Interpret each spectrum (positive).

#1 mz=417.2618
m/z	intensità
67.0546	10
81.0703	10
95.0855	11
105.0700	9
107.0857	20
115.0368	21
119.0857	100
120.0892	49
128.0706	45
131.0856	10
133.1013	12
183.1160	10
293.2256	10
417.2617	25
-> Small ions: 133.1013 C10H13+, 131.0856 C10H11+, 128.0706 C6H10NO2+, 119.0857 C9H11+, 107.0857 C8H11+, 105.0700 C8H9+, 95.0855 C7H11+, 81.0703 C6H9+, 67.0546 C5H7+. No confident formula. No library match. Observed at 5.8 min.

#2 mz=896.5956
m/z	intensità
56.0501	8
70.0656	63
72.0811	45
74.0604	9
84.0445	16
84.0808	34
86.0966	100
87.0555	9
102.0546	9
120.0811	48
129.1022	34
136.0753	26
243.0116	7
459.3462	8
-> Small ions: 129.1022 C6H13N2O+, 120.0811 C8H10N+, 102.0546 C4H8NO2+, 87.0555 C3H7N2O+, 86.0966 C5H12N+, 84.0808 C5H10N+, 84.0445 C4H6NO+, 74.0604 C3H8NO+, 72.0811 C4H10N+, 70.0656 C4H8N+, 56.0501 C3H6N+. Commonly read as 120.0811 (phenylalanine immonium), 86.0966 (leucine or isoleucine immonium), 84.0808 (lysine or pipecolate immonium), though other structures fit. No confident formula. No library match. Observed at 5.2 min.

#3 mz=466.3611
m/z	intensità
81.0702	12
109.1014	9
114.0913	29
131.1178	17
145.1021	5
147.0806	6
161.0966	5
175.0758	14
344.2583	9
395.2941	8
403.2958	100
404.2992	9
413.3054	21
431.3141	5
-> Small ions: 131.1178 C6H15N2O+, 114.0913 C6H12NO+, 109.1014 C8H13+, 81.0702 C6H9+. No confident formula. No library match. Observed at 5.3 min.

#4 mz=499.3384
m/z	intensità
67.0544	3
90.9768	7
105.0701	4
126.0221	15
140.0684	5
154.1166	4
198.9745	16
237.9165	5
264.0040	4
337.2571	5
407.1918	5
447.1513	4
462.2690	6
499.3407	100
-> Small ions: 105.0701 C8H9+, 67.0544 C5H7+. No confident formula. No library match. Observed at 6.2 min.

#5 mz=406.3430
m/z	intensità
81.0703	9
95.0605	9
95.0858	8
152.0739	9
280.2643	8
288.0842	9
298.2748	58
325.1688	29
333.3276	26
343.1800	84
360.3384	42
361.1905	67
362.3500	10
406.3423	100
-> The ion is C24H44N3O2+. A better scan would help confirm this. Observed at 5.9 min.

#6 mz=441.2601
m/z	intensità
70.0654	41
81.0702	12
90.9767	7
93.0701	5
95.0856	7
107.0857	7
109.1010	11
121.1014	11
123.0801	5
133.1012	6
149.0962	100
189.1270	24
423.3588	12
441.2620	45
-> Small ions: 149.0962 C10H13O+, 133.1012 C10H13+, 121.1014 C9H13+, 109.1010 C8H13+, 107.0857 C8H11+, 95.0856 C7H11+, 93.0701 C7H9+, 81.0702 C6H9+, 70.0654 C4H8N+. Commonly read as 70.0654 (proline immonium), though other structures fit. Formula candidates: C22H37N2O7+ 0.26. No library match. Observed at 5.6 min.

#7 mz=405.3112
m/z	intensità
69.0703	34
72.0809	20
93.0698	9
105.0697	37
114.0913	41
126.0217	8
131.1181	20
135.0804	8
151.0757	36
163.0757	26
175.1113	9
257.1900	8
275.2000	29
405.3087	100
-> Formula candidates: C24H41N2O3+ 0.82. If right, neutral C24H40N2O3, [M+H]+. Under C24H41N2O3+: fragments: 275.2000 C18H27O2+, 257.1900 C18H25O+, 175.1113 C12H15O+, 163.0757 C10H11O2+, 151.0757 C9H11O2+, 135.0804 C9H11O+, 131.1181 C6H15N2O+, 114.0913 C6H12NO+, 105.0697 C8H9+, 93.0698 C7H9+, 72.0809 C4H10N+, 69.0703 C5H9+. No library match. Observed at 5.6 min.

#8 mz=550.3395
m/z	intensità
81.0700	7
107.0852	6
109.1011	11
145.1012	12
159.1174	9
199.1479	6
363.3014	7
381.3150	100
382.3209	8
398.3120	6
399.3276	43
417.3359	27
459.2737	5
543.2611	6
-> Likely formula C27H48O8S ([M+NH4]+, ion C27H52NO8S+). Observed at 5.3 min.

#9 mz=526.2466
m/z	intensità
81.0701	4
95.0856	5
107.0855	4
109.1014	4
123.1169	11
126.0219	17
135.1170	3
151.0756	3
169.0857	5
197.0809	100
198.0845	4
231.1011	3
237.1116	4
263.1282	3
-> Ion formula probably C26H40NO8S+. A better scan would help confirm this. (p = 0.73). Observed at 5.2 min.
Assigned peaks: m/z 81.0701 C6H9+; m/z 95.0856 C7H11+; m/z 107.0855 C8H11+; m/z 123.1169 C9H15+; m/z 126.0219 C2H8NO3S+; m/z 169.0857 C9H13O3+; m/z 197.0809 C10H13O4+
Possible structures for C26H39NO8S [M+H]+ (probability): COc1c(O)c(C)c(CC=C(C)CCC=C(C)CCC=C(C)C(=O)NCCS(=O)(=O)O)c(O)c1OC (in silico): 0.10; other: 0.90

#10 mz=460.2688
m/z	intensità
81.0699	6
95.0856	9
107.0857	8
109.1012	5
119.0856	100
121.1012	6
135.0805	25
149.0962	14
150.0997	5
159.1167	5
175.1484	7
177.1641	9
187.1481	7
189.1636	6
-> Ion formula probably C26H38NO6+. A better scan would help confirm this. (p = 0.89). Observed at 6.0 min.
Assigned peaks: m/z 81.0699 C6H9+; m/z 95.0856 C7H11+; m/z 107.0857 C8H11+; m/z 109.1012 C8H13+; m/z 119.0856 C9H11+; m/z 121.1012 C9H13+; m/z 135.0805 C9H11O+; m/z 149.0962 C10H13O+; m/z 159.1167 C12H15+; m/z 175.1484 C13H19+; m/z 177.1641 C13H21+; m/z 187.1481 C14H19+; m/z 189.1636 C14H21+

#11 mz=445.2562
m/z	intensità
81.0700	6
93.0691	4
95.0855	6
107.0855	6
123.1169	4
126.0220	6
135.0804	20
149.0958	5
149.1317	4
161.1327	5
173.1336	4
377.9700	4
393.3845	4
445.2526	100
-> Small ions: 161.1327 C12H17+, 135.0804 C9H11O+, 123.1169 C9H15+, 107.0855 C8H11+, 95.0855 C7H11+, 81.0700 C6H9+. No confident formula. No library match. Observed at 5.4 min.

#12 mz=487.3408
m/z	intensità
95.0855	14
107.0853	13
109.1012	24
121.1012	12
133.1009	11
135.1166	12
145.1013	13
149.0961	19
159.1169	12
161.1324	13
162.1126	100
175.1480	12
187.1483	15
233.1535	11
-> Likely formula C30H46O5 ([M+H]+, ion C30H47O5+). (p = 0.82). Observed at 5.3 min.
Assigned peaks: m/z 95.0855 C7H11+; m/z 107.0853 C8H11+; m/z 109.1012 C8H13+; m/z 121.1012 C9H13+; m/z 133.1009 C10H13+; m/z 135.1166 C10H15+; m/z 145.1013 C11H13+; m/z 149.0961 C10H13O+; m/z 159.1169 C12H15+; m/z 161.1324 C12H17+; m/z 175.1480 C13H19+; m/z 187.1483 C14H19+; m/z 233.1535 C15H21O2+

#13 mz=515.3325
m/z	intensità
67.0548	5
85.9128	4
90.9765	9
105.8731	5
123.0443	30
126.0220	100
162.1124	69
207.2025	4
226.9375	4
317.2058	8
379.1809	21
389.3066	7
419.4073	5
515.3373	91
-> Small ions: 123.0443 C7H7O2+, 67.0548 C5H7+. No confident formula. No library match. Observed at 6.2 min.

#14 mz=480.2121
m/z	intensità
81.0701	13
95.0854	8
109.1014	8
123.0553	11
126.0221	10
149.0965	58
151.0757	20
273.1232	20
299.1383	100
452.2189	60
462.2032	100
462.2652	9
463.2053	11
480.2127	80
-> Ion formula probably C26H30N3O6+. (p = 0.78). Observed at 5.1 min.
Assigned peaks: m/z 81.0701 C6H9+; m/z 95.0854 C7H11+; m/z 109.1014 C8H13+; m/z 123.0553 C6H7N2O+; m/z 149.0965 C10H13O+; m/z 151.0757 C9H11O2+; m/z 273.1232 C15H17N2O3+; m/z 299.1383 C17H19N2O3+; m/z 452.2189 C25H30N3O5+ loss of CO; m/z 462.2032 C26H28N3O5+ loss of H2O; m/z 480.2127 precursor
Possible structures for C26H29N3O6 [M+H]+ (probability): C=CC1=C(C)C(=Cc2[nH]c(Cc3[nH]c(C=O)c(C)c3CCC(=O)O)c(CCC(=O)O)c2C)NC1=O: 0.05; C=CC1=C(C)C(=O)NC1=Cc1[nH]c(Cc2[nH]c(C=O)c(C)c2CCC(=O)O)c(CCC(=O)O)c1C: 0.05; other: 0.90

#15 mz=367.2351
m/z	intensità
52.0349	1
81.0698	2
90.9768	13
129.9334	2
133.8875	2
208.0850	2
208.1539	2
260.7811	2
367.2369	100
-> The ion is C21H32N2NaO2+. Another ion of the same compound would help confirm this. Observed at 5.9 min.

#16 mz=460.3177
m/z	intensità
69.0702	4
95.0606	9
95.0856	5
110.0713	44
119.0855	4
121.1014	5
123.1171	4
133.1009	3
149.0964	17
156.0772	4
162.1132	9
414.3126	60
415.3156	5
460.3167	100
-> Mass differences fit CH2O2 to 414.3126. Formula candidates: C26H42N3O4+ 0.80. If right, neutral C26H41N3O4, [M+H]+. Under C26H42N3O4+: main product ions: 414.3126 C25H40N3O2+, 162.1132 C7H16NO3+, 156.0772 C6H10N3O2+, 149.0964 C10H13O+, 133.1009 C10H13+, 123.1171 C9H15+, 121.1014 C9H13+, 119.0855 C9H11+, 110.0713 C5H8N3+, 95.0856 C7H11+, 95.0606 C5H7N2+, 69.0702 C5H9+. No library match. Observed at 5.2 min.

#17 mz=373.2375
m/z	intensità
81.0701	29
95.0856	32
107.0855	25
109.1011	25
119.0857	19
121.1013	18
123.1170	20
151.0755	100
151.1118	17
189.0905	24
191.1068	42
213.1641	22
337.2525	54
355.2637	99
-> [M+H]+ of C23H32O4; a weak lead is 9'-carboxy-gamma-tocotrienol, CC(=CCCC1(C)CCc2cc(O)c(C)c(C)c2O1)CCC=C(C)C(=O)O or something close to it. (p = 0.50). Observed at 5.7 min.
Assigned peaks: m/z 81.0701 C6H9+; m/z 95.0856 C7H11+; m/z 107.0855 C8H11+; m/z 109.1011 C8H13+; m/z 119.0857 C9H11+; m/z 121.1013 C9H13+; m/z 123.1170 C9H15+; m/z 151.0755 C9H11O2+; m/z 151.1118 C10H15O+; m/z 189.0905 C12H13O2+; m/z 191.1068 C12H15O2+; m/z 213.1641 C16H21+
Possible structures for C23H32O4 [M+H]+ (probability): 9'-carboxy-gamma-tocotrienol, CC(=CCCC1(C)CCc2cc(O)c(C)c(C)c2O1)CCC=C(C)C(=O)O: 0.43; COc1cc(C)c2c(c1)CCC(C)(CCC=C(C)CC=CC(C)C(=O)O)O2: 0.12; COc1cc(C)c2c(c1)CCC(C)(CC(=O)C=C(C)CCC=C(C)CO)O2: 0.05; other: 0.40

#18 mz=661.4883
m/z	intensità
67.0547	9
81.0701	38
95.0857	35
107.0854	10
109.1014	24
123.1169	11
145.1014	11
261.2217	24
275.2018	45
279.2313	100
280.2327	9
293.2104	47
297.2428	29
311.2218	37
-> Formula candidates: C36H69O10+ 0.76. If right, neutral C36H68O10, [M+H]+. Under C36H69O10+: main product ions: 311.2218 C18H31O4+, 297.2428 C18H33O3+, 293.2104 C18H29O3+, 279.2313 C18H31O2+, 275.2018 C18H27O2+, 261.2217 C18H29O+, 145.1014 C11H13+, 123.1169 C9H15+, 109.1014 C8H13+, 107.0854 C8H11+, 95.0857 C7H11+, 81.0701 C6H9+, 67.0547 C5H7+. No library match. Observed at 5.6 min.

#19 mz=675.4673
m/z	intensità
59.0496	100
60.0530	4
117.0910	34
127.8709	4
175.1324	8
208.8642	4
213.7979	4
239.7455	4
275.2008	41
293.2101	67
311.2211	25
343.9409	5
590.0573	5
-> Formula candidates: C36H67O11+ 0.73. If right, neutral C36H66O11, [M+H]+. Under C36H67O11+: fragment formulas: 311.2211 C18H31O4+, 293.2101 C18H29O3+, 275.2008 C18H27O2+, 175.1324 C9H19O3+, 117.0910 C6H13O2+, 59.0496 C3H7O+. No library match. Observed at 5.6 min.

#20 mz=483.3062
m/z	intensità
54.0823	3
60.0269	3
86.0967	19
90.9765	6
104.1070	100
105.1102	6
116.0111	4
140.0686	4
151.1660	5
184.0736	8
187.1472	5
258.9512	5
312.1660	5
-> Small ions: 104.1070 C5H14NO+, 86.0967 C5H12N+. Commonly read as 104.1070 (choline), though other structures fit. Formula candidates: C25H43N2O7+ 0.15. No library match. Observed at 6.4 min.

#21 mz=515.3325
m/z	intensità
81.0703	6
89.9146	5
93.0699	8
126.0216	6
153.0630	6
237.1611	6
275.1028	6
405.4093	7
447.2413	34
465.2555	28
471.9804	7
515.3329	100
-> Small ions: 93.0699 C7H9+, 81.0703 C6H9+. No confident formula. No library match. Observed at 5.4 min.

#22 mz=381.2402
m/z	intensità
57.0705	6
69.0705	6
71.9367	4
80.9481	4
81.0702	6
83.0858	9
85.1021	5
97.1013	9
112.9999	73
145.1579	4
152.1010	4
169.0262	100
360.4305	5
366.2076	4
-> Ion formula probably C18H38O6P+. Another ion of the same compound would help confirm this. (p = 0.60). Observed at 6.5 min.
Assigned peaks: m/z 57.0705 C4H9+; m/z 69.0705 C5H9+; m/z 81.0702 C6H9+; m/z 83.0858 C6H11+; m/z 85.1021 C6H13+; m/z 97.1013 C7H13+; m/z 112.9999 CH6O4P+; m/z 145.1579 C9H21O+; m/z 169.0262 C4H10O5P+

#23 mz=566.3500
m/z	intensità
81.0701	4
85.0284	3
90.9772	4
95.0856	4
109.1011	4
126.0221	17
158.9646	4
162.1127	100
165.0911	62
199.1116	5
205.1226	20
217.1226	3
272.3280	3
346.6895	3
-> Ion formula probably C31H52NO6S+. A better scan would help confirm this. (p = 0.76). Observed at 6.3 min.
Assigned peaks: m/z 126.0221 C2H8NO3S+; m/z 162.1127 C7H16NO3+; m/z 165.0911 C10H13O2+; m/z 199.1116 C14H15O+; m/z 205.1226 C13H17O2+

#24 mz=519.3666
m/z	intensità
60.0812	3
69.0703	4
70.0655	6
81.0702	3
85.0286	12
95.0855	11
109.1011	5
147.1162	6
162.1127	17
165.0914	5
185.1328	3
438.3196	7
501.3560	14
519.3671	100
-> Mass differences fit H2O to 501.3560. Small ions: 162.1127 C7H16NO3+, 109.1011 C8H13+, 95.0855 C7H11+, 85.0286 C4H5O2+, 81.0702 C6H9+, 70.0655 C4H8N+, 69.0703 C5H9+, 60.0812 C3H10N+. Commonly read as 85.0286 (the acylcarnitine marker), 70.0655 (proline immonium), though other structures fit. No confident formula. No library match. Observed at 5.2 min.

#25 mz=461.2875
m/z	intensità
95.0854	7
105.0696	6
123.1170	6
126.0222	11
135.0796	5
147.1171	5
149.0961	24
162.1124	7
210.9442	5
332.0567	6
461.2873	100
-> Ion formula probably C25H42NaO6+. Another ion of the same compound would help confirm this. (p = 0.89). Observed at 5.1 min.
Assigned peaks: m/z 95.0854 C7H11+; m/z 105.0696 C8H9+; m/z 123.1170 C9H15+; m/z 147.1171 C11H15+; m/z 149.0961 C10H13O+; m/z 461.2873 precursor

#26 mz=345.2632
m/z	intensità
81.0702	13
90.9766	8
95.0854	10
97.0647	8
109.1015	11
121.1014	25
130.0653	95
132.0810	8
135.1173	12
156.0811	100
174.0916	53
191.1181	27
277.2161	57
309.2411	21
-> Ion formula probably C19H37O5+. Some main peaks are unassigned, so the spectrum may be mixed. Observed at 5.8 min.

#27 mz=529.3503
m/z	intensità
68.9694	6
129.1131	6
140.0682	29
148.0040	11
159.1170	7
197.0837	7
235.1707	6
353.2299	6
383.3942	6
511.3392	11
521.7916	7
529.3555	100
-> Mass differences fit H2O to 511.3392. Small ions: 159.1170 C12H15+, 129.1131 C5H13N4+. No confident formula. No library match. Observed at 5.4 min.

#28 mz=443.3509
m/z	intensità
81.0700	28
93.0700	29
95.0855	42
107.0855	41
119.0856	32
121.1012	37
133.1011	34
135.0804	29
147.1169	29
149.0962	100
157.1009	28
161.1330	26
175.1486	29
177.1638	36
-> Small ions: 161.1330 C12H17+, 157.1009 C12H13+, 149.0962 C10H13O+, 147.1169 C11H15+, 135.0804 C9H11O+, 133.1011 C10H13+, 121.1012 C9H13+, 119.0856 C9H11+, 107.0855 C8H11+, 95.0855 C7H11+, 93.0700 C7H9+, 81.0700 C6H9+. No confident formula. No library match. Observed at 5.2 min.

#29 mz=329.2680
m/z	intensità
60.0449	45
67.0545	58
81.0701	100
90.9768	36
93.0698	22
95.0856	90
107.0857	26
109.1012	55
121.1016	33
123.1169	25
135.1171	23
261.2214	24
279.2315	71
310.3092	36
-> Likely formula C19H36O4 ([M+H]+, ion C19H37O4+). (p = 0.83). Observed at 6.2 min.
Assigned peaks: m/z 67.0545 C5H7+; m/z 81.0701 C6H9+; m/z 93.0698 C7H9+; m/z 95.0856 C7H11+; m/z 107.0857 C8H11+; m/z 109.1012 C8H13+; m/z 121.1016 C9H13+; m/z 123.1169 C9H15+; m/z 135.1171 C10H15+; m/z 261.2214 C18H29O+ loss of CH8O3; m/z 279.2315 C18H31O2+ loss of CH6O2
